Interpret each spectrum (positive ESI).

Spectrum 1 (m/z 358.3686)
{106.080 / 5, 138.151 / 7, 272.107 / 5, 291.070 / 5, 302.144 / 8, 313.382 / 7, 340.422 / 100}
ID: Best ion formula, uncertain: C22H48NO2+. Much of the strong signal is not assigned to this ion. It comes off at 28.9 min.

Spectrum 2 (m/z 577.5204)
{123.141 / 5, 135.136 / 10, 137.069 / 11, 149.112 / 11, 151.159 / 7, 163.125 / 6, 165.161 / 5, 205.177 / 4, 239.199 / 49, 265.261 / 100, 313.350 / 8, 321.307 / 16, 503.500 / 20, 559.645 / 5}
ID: Ion formula C37H69O4+; adduct and structure open. A better scan would help confirm this. Much of the strong signal is not assigned to this ion. It comes off at 28.9 min.

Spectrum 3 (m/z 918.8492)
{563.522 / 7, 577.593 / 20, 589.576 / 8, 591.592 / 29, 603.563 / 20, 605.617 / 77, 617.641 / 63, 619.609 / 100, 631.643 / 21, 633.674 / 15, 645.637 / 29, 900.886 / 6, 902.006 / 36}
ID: Best ion formula, uncertain: C58H112NO6+. It comes off at 28.9 min.

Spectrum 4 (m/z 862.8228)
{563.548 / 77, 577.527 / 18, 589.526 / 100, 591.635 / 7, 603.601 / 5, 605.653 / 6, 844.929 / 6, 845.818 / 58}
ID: Best ion formula, uncertain: C55H108NO5+. It comes off at 28.9 min.

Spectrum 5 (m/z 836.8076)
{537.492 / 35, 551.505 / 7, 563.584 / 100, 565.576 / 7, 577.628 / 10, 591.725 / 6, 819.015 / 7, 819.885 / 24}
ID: Best ion formula, uncertain: C53H106NO5+. It comes off at 28.9 min.

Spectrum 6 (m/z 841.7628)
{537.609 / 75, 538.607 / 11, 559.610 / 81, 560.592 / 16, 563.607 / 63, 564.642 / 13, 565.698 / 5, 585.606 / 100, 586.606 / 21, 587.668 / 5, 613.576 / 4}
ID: Best ion formula, uncertain: C53H102NaO5+. This ion alone may not settle the call. It comes off at 29.0 min.

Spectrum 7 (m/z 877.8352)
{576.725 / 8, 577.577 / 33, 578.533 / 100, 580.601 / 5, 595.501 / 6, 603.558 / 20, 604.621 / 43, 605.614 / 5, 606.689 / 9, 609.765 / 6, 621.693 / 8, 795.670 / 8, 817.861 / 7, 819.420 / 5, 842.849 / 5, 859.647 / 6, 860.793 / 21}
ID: Best ion formula, uncertain: C55H109N2O5+. A better scan would help confirm this. It comes off at 29.0 min.

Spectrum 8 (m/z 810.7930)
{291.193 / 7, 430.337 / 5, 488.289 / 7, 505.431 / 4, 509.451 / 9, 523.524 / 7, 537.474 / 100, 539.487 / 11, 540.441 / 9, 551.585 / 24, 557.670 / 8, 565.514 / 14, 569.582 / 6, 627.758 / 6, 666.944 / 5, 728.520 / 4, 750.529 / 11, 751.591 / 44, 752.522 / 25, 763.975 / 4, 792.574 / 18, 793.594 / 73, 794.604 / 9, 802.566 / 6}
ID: Best ion formula, uncertain: C51H104NO5+. A better scan would help confirm this. Much of the strong signal is not assigned to this ion. It comes off at 29.0 min.

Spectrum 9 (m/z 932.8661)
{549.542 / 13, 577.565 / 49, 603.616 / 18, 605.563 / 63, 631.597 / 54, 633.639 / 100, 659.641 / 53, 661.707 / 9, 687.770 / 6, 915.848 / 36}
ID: Best ion formula, uncertain: C59H114NO6+. It comes off at 29.1 min.

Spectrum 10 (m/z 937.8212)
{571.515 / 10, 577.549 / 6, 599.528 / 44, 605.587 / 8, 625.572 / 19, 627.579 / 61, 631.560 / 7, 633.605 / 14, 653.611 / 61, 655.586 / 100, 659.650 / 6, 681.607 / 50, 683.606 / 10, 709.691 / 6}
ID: Ion formula C59H110NaO6+; adduct and structure open. A better scan would help confirm this. It comes off at 29.1 min.

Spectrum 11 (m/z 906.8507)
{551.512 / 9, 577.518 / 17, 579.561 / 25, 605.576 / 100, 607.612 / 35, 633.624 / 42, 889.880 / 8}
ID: Best ion formula, uncertain: C57H112NO6+. It comes off at 29.1 min.

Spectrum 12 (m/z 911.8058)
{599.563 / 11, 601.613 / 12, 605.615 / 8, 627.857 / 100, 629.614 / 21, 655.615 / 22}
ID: Ion formula C57H108NaO6+; adduct and structure open. A better scan would help confirm this. It comes off at 29.1 min.

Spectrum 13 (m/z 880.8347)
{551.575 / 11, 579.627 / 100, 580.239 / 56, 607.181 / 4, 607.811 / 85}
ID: Best ion formula, uncertain: C55H110NO6+. It comes off at 29.1 min.

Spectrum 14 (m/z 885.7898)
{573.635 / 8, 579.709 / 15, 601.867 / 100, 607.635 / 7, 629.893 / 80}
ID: Ion formula C55H106NaO6+; adduct and structure open. A better scan would help confirm this. Much of the strong signal is not assigned to this ion. It comes off at 29.2 min.

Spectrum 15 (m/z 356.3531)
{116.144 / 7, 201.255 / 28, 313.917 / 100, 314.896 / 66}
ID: Ion formula C22H46NO2+; adduct and structure open. Much of the strong signal is not assigned to this ion. It comes off at 29.2 min.

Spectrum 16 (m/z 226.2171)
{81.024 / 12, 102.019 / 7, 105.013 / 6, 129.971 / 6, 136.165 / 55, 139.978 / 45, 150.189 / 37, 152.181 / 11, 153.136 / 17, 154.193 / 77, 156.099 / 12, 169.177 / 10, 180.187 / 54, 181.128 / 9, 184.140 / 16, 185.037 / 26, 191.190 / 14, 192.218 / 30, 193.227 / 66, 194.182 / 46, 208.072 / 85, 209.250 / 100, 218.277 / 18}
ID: Best ion formula, uncertain: C14H28NO+. A better scan would help confirm this. Much of the strong signal is not assigned to this ion. It comes off at 29.2 min.

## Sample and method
Species: Homo sapiens
Instrument: LTQ Orbitrap Velos
Time: 48 h
Strain: HEK293T
Material: cells
Treatment: viral protein E plasmid
Study: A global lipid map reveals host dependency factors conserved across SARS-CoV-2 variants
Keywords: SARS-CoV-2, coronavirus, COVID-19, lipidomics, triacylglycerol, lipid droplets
